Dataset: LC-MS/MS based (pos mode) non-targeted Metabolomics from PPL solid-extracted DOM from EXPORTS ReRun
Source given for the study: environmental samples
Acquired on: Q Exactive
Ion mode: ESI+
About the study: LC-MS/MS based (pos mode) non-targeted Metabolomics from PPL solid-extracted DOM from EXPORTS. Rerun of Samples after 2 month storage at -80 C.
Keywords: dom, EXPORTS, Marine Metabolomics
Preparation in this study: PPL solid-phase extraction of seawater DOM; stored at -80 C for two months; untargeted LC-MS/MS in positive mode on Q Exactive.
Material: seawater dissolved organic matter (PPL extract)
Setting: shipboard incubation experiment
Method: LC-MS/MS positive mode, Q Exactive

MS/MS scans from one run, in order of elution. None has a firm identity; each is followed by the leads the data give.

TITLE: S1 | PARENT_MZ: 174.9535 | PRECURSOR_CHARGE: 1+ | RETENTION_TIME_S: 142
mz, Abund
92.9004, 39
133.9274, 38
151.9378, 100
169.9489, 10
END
Likely inorganic or metal-containing ion.

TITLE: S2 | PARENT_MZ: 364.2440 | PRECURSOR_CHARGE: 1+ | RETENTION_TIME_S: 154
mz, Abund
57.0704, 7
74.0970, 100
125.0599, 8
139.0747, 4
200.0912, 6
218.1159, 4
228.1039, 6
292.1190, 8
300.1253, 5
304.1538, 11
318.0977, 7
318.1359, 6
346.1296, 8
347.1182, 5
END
Tentative formulas, best first: C16H34N3O6+ (score 0.11, explains 39%). Fragments with one fitting formula: 125.0599 C7H9O2+, 74.0970 C4H12N+, 57.0704 C4H9+.

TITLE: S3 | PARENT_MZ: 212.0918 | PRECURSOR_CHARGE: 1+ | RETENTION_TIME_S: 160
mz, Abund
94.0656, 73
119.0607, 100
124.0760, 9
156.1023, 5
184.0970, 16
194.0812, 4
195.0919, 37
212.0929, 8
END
Tentative composition C10H14NO4+.

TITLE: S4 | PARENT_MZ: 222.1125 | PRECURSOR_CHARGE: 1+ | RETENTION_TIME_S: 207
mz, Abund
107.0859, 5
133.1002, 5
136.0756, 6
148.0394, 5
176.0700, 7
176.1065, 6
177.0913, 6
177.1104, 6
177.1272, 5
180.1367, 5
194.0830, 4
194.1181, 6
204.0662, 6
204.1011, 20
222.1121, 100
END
Tentative composition C12H16NO3+.

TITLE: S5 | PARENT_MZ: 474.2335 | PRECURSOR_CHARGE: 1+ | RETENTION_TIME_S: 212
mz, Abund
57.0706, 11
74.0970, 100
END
Tentative formulas, best first: C22H36NO10+ (score 0.60, explains 62%). Fragments with one fitting formula: 74.0970 C4H12N+.

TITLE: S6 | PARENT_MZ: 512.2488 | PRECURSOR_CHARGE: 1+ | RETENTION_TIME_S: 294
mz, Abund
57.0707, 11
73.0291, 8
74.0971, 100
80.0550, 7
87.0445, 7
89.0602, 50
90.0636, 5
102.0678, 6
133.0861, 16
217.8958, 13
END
Fragments with one fitting formula: 133.0861 C6H13O3+, 89.0602 C4H9O2+, 87.0445 C4H7O2+. Often a marker: 133.0861 (polyethylene glycol unit), 89.0602 (polyethylene glycol unit); isomers are possible.

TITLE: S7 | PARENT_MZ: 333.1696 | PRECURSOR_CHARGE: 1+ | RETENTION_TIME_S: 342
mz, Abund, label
157.1009, 14, C12H13+ (loss of C7H12O5)
171.1163, 17, C13H15+ (loss of C6H10O5)
183.1165, 14, C14H15+ (loss of C5H10O5)
185.0957, 16, C13H13O+ (loss of C6H12O4)
185.1321, 15, C14H17+ (loss of C5H8O5)
199.1115, 16, C14H15O+ (loss of C5H10O4)
213.1273, 17, C15H17O+ (loss of C4H8O4)
216.1023, 15, 
219.0498, 19, 
227.1051, 14, 
241.1225, 17, C16H17O2+ (loss of C3H8O3)
269.1535, 16, C18H21O2+ (loss of CH2O2 + H2O)
273.1208, 25, 
287.1265, 15, 
287.1632, 21, 
301.1179, 100, 
315.1588, 18, C19H23O4+ (loss of H2O)
333.1653, 21, 
END
The ion is C19H25O5+. A better scan would help confirm this.

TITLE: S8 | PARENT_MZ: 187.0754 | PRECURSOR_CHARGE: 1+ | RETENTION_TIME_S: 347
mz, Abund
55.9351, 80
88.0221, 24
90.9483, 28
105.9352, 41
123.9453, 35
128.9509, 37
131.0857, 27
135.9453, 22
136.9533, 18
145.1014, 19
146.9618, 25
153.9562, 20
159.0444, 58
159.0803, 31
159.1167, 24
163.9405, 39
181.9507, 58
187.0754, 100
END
The ion is C12H11O2+. Some main peaks are unassigned, so the spectrum may be mixed.

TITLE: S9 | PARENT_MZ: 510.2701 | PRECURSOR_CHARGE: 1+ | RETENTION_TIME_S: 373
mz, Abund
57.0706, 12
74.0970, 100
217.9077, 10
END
Tentative formulas, best first: C26H40NO9+ (score 0.28, explains 42%). Fragments with one fitting formula: 74.0970 C4H12N+.

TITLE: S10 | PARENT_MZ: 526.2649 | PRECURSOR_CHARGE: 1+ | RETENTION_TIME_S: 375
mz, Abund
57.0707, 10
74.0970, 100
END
Tentative formulas, best first: C26H40NO10+ (score 0.56, explains 61%). Fragments with one fitting formula: 74.0970 C4H12N+.

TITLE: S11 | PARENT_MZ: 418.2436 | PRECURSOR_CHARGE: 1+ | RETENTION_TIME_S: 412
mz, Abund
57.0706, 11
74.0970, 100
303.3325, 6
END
Tentative formulas, best first: C20H36NO8+ (score 0.31, explains 44%). Fragments with one fitting formula: 74.0970 C4H12N+.

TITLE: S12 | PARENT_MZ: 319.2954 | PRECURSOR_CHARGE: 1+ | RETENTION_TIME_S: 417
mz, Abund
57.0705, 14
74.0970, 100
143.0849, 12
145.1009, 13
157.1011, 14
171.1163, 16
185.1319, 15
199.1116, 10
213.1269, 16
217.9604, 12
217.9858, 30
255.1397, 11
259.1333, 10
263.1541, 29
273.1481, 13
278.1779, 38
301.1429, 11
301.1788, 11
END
Fragments with one fitting formula: 74.0970 C4H12N+.

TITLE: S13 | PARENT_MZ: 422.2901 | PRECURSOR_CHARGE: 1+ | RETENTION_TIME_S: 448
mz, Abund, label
57.0706, 12, C4H9+
74.0970, 100, C4H12N+
217.9115, 11, 
END
Tentative composition C24H40NO5+. A better scan would help confirm this.

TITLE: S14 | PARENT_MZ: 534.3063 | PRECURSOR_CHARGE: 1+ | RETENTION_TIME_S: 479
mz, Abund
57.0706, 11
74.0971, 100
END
Tentative formulas, best first: C29H44NO8+ (score 0.35, explains 53%). Fragments with one fitting formula: 74.0971 C4H12N+.

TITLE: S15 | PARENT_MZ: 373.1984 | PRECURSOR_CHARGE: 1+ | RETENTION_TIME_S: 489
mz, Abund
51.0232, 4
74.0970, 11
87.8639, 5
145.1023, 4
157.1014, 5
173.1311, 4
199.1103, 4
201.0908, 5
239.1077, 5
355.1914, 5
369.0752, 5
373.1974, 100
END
Tentative composition C20H30NaO5+.
